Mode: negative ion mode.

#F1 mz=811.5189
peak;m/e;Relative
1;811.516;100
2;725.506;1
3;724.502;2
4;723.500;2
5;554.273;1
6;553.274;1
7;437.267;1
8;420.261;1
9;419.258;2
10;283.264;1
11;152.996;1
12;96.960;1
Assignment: Ion formula probably C44H76O11P-. The spectrum may be mixed. Retention time: 9.5 min.
Peak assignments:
- 152.996 C3H6O5P-
- 283.264 C18H35O2-
- 553.274 C25H46O11P-
- 811.516 C44H76O11P- (precursor)

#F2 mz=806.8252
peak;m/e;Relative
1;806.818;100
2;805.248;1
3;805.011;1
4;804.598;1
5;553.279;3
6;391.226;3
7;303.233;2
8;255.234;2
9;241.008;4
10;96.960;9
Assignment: Likely multiply charged ion. Another ion of the same compound would help confirm this. The spectrum may be mixed. Retention time: 9.4 min.

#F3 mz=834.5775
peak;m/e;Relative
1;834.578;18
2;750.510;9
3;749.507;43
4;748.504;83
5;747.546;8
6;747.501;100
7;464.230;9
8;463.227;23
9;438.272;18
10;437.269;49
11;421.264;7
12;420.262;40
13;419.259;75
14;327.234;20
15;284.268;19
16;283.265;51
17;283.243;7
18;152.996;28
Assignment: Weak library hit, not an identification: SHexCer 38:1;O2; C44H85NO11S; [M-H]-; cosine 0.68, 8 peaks. The spectrum may be mixed. Retention time: 9.5 min.

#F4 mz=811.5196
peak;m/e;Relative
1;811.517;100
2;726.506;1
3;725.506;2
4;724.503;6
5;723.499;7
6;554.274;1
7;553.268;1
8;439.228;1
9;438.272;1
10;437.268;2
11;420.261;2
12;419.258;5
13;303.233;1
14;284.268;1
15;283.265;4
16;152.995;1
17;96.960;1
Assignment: Ion formula probably C44H76O11P-. The spectrum may be mixed. Retention time: 9.5 min.
Peak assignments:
- 152.995 C3H6O5P-
- 283.265 C18H35O2-
- 303.233 C20H31O2-
- 811.517 C44H76O11P- (precursor)

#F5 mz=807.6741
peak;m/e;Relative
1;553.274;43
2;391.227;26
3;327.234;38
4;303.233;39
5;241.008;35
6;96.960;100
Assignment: Likely multiply charged ion. Another ion of the same compound would help confirm this. The spectrum may be mixed. Retention time: 9.4 min.

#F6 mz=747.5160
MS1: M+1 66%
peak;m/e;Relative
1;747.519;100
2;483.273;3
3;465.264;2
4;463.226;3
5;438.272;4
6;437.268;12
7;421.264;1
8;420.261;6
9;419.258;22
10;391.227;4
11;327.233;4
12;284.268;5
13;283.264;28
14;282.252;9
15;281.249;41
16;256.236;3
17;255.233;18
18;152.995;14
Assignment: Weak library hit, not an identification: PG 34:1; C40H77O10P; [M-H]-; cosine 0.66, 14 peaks. Retention time: 9.5 min.

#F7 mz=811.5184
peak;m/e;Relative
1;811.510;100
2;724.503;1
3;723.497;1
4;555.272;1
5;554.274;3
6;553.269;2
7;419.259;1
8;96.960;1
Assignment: Ion formula probably C44H76O11P-. This scan alone may not settle the call. The spectrum may be mixed. Retention time: 9.5 min.

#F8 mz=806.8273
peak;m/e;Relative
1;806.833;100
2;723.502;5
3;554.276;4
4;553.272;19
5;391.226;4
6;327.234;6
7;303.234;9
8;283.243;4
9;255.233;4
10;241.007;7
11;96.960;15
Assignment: Likely multiply charged ion. Another ion of the same compound would help confirm this. The spectrum may be mixed. Retention time: 9.4 min.

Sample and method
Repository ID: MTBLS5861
